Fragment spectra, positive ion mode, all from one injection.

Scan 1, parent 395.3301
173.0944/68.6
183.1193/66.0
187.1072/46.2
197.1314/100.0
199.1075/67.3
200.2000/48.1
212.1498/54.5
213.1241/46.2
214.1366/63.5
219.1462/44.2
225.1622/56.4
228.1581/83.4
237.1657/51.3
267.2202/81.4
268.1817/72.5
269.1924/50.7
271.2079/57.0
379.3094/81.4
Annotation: Ion formula probably C28H43O+. A better scan would help confirm this. RT 606 s.

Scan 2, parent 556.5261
211.2103/2.8
220.2167/3.7
225.0420/2.9
252.2711/27.9
254.2637/5.0
256.2632/5.5 C16H34NO+
264.2672/100.0 C18H34N+
265.2675/26.8
266.2739/3.3
270.2787/4.2 C17H36NO+
282.2780/14.9 C18H36NO+
283.2821/8.4
300.2877/9.7
301.2962/5.0
378.3138/2.8
520.5100/4.8 C34H66NO2+ (2 H2O lost)
538.5140/10.1
553.3740/2.9
Annotation: Likely the lipid Cer 34:0;O3 (C34H69NO4, [M+H]+). A better scan would help confirm this. RT 629 s.

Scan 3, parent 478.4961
226.2153/2.7
268.2676/2.0
309.1125/2.4
396.4188/100.0 C26H54NO+ (C6H10 lost)
397.4215/31.8
398.4243/4.5
461.3121/2.3
478.4979/45.9 C32H64NO+ (precursor)
Annotation: Ion formula probably C32H64NO+. RT 602 s.

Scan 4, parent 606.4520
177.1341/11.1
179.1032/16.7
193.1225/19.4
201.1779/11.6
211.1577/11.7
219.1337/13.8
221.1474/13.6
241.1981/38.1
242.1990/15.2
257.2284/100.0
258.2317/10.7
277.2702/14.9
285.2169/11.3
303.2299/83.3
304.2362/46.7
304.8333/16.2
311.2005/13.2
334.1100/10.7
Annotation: Ion formula probably C39H60NO4+. A better scan would help confirm this. RT 611 s.

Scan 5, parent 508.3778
230.1187/9.4
268.2621/4.0
274.1411/4.8
288.1612/6.0
382.2353/3.2
383.2433/4.3
384.2513/9.3 C24H34NO3+
424.2845/3.2
438.2986/12.2 C28H40NO3+ (C5H10 lost)
476.3537/13.9 C32H46NO2+ (CH4O lost)
477.3590/100.0 C32H47NO2+•
478.3620/41.6
479.3669/5.8
508.3770/80.7 C33H50NO3+ (precursor)
Annotation: Ion formula probably C33H50NO3+. Another ion of the same compound would help confirm this. RT 626 s.

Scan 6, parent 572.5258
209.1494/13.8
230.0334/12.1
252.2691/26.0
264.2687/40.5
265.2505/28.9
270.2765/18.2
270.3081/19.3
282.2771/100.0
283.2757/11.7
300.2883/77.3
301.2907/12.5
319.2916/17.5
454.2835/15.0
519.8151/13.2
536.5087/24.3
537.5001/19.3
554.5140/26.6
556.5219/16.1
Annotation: Composition C34H70NO5+; not identified further. A better scan would help confirm this. RT 608 s.

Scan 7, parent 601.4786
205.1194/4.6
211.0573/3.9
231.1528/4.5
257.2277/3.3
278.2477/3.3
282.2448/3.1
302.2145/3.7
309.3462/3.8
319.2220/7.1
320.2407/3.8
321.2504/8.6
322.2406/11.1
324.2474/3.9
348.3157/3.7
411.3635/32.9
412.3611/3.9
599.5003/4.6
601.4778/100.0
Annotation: Ion formula probably C36H66NaO5+. Another ion of the same compound would help confirm this. RT 608 s.

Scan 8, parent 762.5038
184.0733/100.0
185.0770/11.5
186.0780/6.0
276.2693/16.6 C19H34N+
277.2701/27.8
278.2761/8.7
300.2856/7.9
439.2242/9.0 C23H36O6P+
559.5219/4.1
578.5424/4.7
599.5037/13.3 C39H67O4+
600.5066/6.7
621.4874/43.2
622.4904/18.7
639.4904/3.9
719.4579/15.6
720.4632/7.1
762.5000/5.9 C41H74NNaO8P+ (precursor)
Annotation: Ion formula probably C41H74NNaO8P+. Class: Glycerophospholipids. RT 614 s.

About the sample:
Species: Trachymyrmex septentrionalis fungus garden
Acquired on: maXis
Extract: dichloromethane/methanol
Method: C18 reversed phase, ESI, maXis Q-TOF
Material: fungus garden
Study: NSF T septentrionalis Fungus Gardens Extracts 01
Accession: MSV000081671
